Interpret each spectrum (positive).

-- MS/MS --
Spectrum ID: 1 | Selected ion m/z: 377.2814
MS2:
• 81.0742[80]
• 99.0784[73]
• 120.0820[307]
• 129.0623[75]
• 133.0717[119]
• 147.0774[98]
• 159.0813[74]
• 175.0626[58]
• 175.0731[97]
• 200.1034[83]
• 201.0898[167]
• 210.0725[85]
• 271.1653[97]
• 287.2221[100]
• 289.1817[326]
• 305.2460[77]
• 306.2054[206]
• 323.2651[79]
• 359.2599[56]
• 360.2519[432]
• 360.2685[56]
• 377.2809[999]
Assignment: Tentative formulas, best first: C22H37N2O3+ 0.74. If right, neutral C22H36N2O3, [M+H]+. Assuming C22H37N2O3+: fragments: 360.2519 C22H34NO3+, 306.2054 C18H28NO3+, 289.1817 C18H25O3+, 159.0813 C11H11O+, 147.0774 C5H11N2O3+, 120.0820 C8H10N+. Eluted at 1076 s.

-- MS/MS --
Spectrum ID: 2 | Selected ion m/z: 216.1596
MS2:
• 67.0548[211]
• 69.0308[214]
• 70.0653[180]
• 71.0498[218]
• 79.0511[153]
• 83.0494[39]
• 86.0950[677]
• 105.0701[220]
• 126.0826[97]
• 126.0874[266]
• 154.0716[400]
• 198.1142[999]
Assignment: Likely formula C11H21NO3 ([M+H]+, ion C11H22NO3+). Much of the strong signal is not assigned to this ion. Eluted at 1081 s.

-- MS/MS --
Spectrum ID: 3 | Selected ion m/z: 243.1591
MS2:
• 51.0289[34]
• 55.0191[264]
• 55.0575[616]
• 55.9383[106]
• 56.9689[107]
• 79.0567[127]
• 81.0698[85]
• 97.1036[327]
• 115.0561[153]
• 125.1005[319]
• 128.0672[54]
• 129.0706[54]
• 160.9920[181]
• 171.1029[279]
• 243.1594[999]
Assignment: Best ion formula, uncertain: C13H23O4+. Much of the strong signal is not assigned to this ion. Eluted at 1059 s.

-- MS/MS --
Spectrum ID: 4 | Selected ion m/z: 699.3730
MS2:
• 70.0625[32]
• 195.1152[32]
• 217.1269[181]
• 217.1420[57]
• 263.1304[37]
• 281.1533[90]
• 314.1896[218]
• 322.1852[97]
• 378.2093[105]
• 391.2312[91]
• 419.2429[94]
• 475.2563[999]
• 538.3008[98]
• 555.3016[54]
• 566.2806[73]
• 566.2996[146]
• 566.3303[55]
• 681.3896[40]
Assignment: Tentative formulas, best first: C38H50F3N4O5+ 0.37; C41H49F2N4O4+ 0.34. Eluted at 1079 s.

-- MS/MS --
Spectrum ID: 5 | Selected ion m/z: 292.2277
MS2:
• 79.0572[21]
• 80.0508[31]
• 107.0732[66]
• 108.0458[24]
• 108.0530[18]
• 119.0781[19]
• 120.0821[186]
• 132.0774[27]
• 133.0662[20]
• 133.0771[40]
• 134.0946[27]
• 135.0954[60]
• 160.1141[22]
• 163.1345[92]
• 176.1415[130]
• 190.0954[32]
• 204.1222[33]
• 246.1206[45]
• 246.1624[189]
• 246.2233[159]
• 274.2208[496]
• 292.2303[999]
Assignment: Composition C18H30NO2+; not identified further. Eluted at 1067 s.

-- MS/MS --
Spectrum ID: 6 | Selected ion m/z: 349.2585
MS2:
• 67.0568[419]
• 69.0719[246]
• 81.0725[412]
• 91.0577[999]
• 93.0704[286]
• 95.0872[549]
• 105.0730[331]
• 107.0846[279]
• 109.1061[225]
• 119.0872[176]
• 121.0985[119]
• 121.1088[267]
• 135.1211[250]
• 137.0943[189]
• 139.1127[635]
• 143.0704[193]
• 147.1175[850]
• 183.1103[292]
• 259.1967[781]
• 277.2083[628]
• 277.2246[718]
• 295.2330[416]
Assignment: Low-mass fragments fit 147.1175 C11H15+, 139.1127 C9H15O+, 93.0704 C7H9+. Eluted at 1076 s.

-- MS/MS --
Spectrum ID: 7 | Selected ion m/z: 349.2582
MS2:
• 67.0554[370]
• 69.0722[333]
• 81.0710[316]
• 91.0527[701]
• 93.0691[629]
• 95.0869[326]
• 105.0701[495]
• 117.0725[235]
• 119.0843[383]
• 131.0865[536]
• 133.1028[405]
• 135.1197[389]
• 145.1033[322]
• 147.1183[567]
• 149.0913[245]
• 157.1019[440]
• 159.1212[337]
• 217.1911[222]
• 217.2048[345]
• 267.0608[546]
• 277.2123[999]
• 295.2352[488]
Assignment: Best ion formula, uncertain: C18H37O6+. This spectrum alone may not be enough to confirm it. Much of the strong signal is not assigned to this ion. Eluted at 1061 s.

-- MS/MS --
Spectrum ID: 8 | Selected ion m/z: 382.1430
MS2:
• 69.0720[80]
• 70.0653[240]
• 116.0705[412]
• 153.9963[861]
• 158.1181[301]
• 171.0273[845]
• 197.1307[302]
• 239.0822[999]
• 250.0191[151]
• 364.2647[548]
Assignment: Tentative formulas, best first: C17H24N3O5S+ 0.22. Low-mass fragments fit 116.0705 C5H10NO2+, 70.0653 C4H8N+. Eluted at 1095 s.

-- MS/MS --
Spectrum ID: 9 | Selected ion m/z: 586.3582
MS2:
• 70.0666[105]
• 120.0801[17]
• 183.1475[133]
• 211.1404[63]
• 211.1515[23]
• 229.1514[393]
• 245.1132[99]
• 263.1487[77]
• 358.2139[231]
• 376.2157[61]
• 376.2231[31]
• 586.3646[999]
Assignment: Likely formula C31H47N5O6 ([M+H]+, ion C31H48N5O6+). Eluted at 1070 s.
Peak assignments: m/z 586.3646 C31H48N5O6+ precursor; m/z 376.2231 C20H30N3O4+; m/z 358.2139 C20H28N3O3+; m/z 263.1487 C12H23O6+; m/z 245.1132 C10H17N2O5+; m/z 211.1404 C6H19N4O4+; m/z 120.0801 C8H10N+

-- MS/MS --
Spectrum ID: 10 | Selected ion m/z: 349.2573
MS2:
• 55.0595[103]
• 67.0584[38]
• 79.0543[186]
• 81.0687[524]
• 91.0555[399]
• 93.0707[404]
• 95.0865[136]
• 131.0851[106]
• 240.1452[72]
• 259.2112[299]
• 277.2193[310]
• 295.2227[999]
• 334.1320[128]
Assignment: Low-mass fragments fit 95.0865 C7H11+, 93.0707 C7H9+, 91.0555 C7H7+, 79.0543 C6H7+. Eluted at 1092 s.

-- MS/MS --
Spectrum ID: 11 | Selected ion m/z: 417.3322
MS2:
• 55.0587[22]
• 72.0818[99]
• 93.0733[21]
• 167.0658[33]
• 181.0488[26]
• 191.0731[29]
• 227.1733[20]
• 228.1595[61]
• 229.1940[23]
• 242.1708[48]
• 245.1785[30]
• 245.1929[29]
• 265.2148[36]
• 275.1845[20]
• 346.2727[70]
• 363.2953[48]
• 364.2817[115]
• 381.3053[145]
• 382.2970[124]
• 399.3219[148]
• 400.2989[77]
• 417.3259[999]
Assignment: Neutral losses: H2O to 399.3219, H2O + NH3 to 382.2970. Low-mass fragments fit 72.0818 C4H10N+. Eluted at 1063 s.

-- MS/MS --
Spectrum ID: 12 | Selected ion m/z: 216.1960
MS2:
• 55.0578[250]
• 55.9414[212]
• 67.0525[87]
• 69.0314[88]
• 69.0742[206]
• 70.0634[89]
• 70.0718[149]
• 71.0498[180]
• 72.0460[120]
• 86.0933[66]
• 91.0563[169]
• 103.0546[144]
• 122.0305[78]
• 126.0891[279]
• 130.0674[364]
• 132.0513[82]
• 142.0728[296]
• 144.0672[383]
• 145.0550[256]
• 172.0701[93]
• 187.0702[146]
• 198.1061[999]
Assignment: Best ion formula, uncertain: C12H26NO2+. Much of the strong signal is not assigned to this ion. Eluted at 1061 s.

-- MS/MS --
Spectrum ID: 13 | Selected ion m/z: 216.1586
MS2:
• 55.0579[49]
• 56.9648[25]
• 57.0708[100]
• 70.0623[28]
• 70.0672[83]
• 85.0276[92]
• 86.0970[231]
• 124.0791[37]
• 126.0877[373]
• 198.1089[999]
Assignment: Best ion formula, uncertain: C11H22NO3+. This scan alone may not settle the call. Much of the strong signal is not assigned to this ion. Eluted at 1075 s.

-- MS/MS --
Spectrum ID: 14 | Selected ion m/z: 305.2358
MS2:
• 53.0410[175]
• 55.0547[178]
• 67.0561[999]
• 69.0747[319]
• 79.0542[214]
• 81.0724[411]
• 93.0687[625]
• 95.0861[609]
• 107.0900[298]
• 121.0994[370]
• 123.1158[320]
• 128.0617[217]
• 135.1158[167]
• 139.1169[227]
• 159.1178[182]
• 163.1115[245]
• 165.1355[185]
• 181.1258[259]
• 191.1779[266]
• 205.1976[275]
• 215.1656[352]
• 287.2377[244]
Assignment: Low-mass fragments fit 95.0861 C7H11+, 79.0542 C6H7+, 55.0547 C4H7+. Eluted at 1095 s.

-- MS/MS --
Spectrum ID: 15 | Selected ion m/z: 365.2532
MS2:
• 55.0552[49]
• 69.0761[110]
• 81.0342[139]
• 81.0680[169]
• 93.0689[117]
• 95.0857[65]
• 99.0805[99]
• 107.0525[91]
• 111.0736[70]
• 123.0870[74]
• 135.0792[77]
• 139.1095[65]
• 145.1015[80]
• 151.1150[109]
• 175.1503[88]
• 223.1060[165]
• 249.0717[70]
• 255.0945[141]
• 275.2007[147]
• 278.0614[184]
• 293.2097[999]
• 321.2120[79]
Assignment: Low-mass fragments fit 145.1015 C11H13+, 95.0857 C7H11+, 81.0342 C5H5O+. Eluted at 1062 s.

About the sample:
Source given for the study: vinegar
Instrument: Agilent 5977B,  TripleTOF5600
Material: commercial vinegar
Data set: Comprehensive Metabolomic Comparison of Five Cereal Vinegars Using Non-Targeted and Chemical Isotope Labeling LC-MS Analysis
Keywords: GC-MS, LC-MS
MassIVE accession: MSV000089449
